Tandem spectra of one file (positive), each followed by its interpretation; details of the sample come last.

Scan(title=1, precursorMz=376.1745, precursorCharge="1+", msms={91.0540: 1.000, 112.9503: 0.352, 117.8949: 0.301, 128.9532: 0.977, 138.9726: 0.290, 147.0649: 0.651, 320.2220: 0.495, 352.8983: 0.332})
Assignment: Best ion formula, uncertain: C20H26NO6+. RT = 350 s

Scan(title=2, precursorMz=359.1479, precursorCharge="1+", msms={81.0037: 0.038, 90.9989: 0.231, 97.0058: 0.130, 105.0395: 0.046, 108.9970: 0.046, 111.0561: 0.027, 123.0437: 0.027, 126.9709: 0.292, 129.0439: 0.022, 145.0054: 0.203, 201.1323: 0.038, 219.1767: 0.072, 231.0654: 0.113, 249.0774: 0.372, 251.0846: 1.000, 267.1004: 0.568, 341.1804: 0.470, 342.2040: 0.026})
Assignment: Best ion formula, uncertain: C20H23O6+. This scan alone may not settle the call. Much of the strong signal is not assigned to this ion. RT = 354 s

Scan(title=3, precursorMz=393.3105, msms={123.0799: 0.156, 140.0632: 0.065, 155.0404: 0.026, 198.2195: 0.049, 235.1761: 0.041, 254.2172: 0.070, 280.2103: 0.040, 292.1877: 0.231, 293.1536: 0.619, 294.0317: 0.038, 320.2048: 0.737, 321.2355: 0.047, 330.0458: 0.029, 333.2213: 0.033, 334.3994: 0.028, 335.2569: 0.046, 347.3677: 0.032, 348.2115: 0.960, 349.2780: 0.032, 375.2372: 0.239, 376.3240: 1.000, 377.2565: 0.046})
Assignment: Best ion formula, uncertain: C23H41N2O3+. This scan alone may not settle the call. Much of the strong signal is not assigned to this ion. RT = 362 s

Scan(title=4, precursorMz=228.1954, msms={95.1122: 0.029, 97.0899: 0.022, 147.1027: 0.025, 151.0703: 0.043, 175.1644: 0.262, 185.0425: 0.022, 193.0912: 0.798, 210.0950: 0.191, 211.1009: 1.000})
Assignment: The ion is C13H26NO2+. This scan alone may not settle the call. Much of the strong signal is not assigned to this ion. RT = 364 s

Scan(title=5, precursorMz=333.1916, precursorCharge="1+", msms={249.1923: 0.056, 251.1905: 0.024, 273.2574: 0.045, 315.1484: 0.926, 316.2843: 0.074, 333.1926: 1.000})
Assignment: The ion is C17H25N4O3+. This scan alone may not settle the call. RT = 366 s

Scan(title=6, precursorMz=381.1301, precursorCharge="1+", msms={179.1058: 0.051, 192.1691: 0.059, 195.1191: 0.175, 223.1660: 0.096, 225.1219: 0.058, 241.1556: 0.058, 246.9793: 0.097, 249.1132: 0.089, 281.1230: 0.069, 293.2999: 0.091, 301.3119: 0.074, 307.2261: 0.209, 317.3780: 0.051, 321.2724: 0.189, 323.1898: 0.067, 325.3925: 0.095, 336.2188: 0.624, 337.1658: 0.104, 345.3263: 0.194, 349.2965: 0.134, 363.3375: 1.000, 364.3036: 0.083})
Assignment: Best ion formula, uncertain: C20H22NaO6+. RT = 368 s

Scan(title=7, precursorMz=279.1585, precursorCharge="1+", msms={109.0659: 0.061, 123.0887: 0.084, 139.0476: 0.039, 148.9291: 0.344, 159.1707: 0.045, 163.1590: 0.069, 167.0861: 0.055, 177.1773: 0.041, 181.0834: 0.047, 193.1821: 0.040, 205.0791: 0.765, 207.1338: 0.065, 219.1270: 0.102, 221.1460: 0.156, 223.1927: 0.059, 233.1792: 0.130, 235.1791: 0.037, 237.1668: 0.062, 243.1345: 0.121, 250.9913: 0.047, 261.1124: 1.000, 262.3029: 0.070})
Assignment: The ion is C16H23O4+. This scan alone may not settle the call. Much of the strong signal is not assigned to this ion. RT = 370 s

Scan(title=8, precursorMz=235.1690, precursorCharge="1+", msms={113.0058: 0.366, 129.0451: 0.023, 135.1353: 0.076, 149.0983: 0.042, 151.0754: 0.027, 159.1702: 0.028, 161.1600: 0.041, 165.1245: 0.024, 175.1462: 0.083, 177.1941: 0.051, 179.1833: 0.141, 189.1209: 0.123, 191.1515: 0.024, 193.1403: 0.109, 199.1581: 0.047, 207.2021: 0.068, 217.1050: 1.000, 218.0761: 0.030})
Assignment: Best ion formula, uncertain: C15H23O2+. This scan alone may not settle the call. Much of the strong signal is not assigned to this ion. RT = 374 s

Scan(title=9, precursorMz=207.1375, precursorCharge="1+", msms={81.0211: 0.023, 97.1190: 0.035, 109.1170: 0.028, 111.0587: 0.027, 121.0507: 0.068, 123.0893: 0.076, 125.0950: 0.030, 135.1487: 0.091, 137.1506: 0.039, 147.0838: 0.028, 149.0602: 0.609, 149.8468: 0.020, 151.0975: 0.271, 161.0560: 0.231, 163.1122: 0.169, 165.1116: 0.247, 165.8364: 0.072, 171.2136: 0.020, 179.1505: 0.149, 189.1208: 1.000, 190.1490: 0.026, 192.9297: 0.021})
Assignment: Best ion formula, uncertain: C13H19O2+. Much of the strong signal is not assigned to this ion. RT = 377 s

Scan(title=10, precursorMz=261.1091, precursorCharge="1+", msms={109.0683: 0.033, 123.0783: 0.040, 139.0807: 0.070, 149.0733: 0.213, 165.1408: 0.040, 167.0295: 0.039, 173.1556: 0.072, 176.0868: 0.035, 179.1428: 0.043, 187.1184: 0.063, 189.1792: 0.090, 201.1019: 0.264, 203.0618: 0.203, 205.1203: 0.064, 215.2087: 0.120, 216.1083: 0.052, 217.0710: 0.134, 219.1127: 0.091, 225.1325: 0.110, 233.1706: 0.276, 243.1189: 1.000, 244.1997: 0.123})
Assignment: Best ion formula, uncertain: C13H18NaO4+. This scan alone may not settle the call. RT = 381 s

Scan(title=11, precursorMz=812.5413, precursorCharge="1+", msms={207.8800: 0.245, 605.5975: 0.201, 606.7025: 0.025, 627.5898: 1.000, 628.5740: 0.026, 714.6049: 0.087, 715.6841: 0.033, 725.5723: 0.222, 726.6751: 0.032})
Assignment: Best ion formula, uncertain: C44H79NO10P+. This scan alone may not settle the call. RT = 383 s

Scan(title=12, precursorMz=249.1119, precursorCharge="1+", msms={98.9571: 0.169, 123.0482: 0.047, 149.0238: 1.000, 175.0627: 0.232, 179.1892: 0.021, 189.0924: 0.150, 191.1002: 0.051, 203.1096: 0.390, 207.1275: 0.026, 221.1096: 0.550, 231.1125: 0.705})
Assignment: Best ion formula, uncertain: C14H17O4+. Much of the strong signal is not assigned to this ion. RT = 387 s

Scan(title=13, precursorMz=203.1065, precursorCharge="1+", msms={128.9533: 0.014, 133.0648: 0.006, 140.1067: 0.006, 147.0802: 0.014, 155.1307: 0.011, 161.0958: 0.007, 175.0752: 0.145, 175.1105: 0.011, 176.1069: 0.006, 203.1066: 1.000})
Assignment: Best ion formula, uncertain: C13H15O2+. Another ion of the same compound would help confirm this. RT = 387 s.
Annotated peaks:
  133.0648 C9H9O+ loss of C4H6O
  147.0802 C10H11O+ loss of C3H4O
  161.0958 C11H13O+ loss of C2H2O
  175.0752 C11H11O2+ loss of C2H4
  175.1105 C12H15O+ loss of CO
  203.1066 C13H15O2+ precursor

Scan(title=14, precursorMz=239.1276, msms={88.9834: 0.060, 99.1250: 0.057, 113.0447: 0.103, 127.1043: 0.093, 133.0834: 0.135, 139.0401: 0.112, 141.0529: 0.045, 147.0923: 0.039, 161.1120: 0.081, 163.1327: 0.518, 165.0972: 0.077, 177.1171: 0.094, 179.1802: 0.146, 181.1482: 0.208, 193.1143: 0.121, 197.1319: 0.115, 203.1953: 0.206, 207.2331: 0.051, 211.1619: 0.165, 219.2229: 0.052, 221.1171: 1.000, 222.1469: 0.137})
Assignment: Best ion formula, uncertain: C13H19O4+. RT = 389 s

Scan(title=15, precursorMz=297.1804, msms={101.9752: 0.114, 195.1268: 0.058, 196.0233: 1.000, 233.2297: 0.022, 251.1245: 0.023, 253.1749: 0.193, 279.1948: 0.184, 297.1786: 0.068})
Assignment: The ion is C15H25N2O4+. This scan alone may not settle the call. Much of the strong signal is not assigned to this ion. RT = 392 s

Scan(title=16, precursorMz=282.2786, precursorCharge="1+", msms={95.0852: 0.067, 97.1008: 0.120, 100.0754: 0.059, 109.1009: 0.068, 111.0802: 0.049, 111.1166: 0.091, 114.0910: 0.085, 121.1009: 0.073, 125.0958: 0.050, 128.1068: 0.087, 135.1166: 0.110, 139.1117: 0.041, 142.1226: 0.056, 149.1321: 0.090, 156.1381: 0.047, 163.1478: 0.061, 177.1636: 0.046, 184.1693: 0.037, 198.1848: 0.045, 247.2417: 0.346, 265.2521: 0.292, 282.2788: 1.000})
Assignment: A weak lead: FA 18:1 amide, C18H35NO, [M+H]+. RT = 394 s.
Annotated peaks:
  95.0852 C7H11+
  97.1008 C7H13+
  100.0754 C5H10NO+
  109.1009 C8H13+
  111.0802 C7H11O+
  111.1166 C8H15+
  114.0910 C6H12NO+
  121.1009 C9H13+
  125.0958 C8H13O+
  128.1068 C7H14NO+
  135.1166 C10H15+
  139.1117 C9H15O+
  142.1226 C8H16NO+
  149.1321 C11H17+
  156.1381 C9H18NO+
  184.1693 C11H22NO+ loss of C7H14
  198.1848 C12H24NO+ loss of C6H12
  247.2417 C18H31+ loss of H2O + NH3
  265.2521 C18H33O+ loss of NH3
  282.2788 C18H36NO+ precursor

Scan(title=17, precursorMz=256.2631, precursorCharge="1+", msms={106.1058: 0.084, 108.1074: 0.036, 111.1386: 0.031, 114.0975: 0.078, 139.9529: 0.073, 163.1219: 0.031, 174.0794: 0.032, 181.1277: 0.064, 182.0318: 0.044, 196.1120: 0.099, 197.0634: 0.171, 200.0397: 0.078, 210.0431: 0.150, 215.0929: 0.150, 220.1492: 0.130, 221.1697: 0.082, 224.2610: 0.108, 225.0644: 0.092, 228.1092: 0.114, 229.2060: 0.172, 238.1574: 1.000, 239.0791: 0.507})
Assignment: Best ion formula, uncertain: C16H34NO+. RT = 402 s

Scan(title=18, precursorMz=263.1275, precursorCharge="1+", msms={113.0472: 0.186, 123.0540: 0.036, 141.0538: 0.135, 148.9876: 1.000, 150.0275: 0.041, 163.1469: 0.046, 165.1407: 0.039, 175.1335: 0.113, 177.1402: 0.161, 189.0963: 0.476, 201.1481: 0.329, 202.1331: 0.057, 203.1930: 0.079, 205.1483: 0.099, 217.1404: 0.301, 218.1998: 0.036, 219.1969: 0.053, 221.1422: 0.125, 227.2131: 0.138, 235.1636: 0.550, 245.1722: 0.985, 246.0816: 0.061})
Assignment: The ion is C15H19O4+. This scan alone may not settle the call. Much of the strong signal is not assigned to this ion. RT = 405 s

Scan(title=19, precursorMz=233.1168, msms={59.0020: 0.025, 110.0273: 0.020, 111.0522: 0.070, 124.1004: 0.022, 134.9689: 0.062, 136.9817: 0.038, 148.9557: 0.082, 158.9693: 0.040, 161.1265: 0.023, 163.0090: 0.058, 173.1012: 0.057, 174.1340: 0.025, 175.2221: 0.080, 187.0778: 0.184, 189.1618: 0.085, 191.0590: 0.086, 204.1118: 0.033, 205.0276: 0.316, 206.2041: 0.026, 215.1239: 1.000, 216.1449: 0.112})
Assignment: The ion is C14H17O3+. This scan alone may not settle the call. Much of the strong signal is not assigned to this ion. RT = 406 s

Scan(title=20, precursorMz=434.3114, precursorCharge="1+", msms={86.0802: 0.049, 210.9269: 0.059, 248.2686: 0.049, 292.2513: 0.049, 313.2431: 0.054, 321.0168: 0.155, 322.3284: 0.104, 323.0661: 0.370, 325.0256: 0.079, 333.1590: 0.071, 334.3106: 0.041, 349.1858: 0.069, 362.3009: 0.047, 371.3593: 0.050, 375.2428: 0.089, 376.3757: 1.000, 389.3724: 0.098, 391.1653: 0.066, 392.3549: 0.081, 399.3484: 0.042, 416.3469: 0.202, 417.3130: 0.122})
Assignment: Best ion formula, uncertain: C23H40N5O3+. This scan alone may not settle the call. Much of the strong signal is not assigned to this ion. RT = 417 s

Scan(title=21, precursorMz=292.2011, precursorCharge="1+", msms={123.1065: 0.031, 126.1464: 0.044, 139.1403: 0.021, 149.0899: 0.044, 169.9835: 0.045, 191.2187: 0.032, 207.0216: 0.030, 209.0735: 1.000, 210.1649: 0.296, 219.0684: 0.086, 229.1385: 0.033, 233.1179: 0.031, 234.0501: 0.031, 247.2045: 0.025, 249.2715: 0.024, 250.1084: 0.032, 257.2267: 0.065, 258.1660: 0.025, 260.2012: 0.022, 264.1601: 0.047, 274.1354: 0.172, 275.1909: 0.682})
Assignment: Best ion formula, uncertain: C16H26N3O2+. This scan alone may not settle the call. RT = 428 s

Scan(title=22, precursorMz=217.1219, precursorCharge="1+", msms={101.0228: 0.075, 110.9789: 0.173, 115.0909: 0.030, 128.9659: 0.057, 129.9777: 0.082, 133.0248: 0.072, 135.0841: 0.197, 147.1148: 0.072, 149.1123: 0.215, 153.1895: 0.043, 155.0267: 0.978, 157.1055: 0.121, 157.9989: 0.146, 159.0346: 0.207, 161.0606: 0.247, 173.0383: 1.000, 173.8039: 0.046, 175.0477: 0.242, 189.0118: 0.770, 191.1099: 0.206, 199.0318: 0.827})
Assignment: Best ion formula, uncertain: C14H17O2+. This scan alone may not settle the call. Much of the strong signal is not assigned to this ion. RT = 439 s

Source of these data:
Sample origin: Homo sapiens
Mass spectrometer: LTQ Orbitrap Velos
Preparation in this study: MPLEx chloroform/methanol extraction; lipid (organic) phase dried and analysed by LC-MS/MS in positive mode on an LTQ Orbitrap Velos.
Treatment: MERS-CoV delta35 mutant infection
Method: lipidomics, positive mode
Material: Calu-3 2B4 cells
Time: 0 hours
Title: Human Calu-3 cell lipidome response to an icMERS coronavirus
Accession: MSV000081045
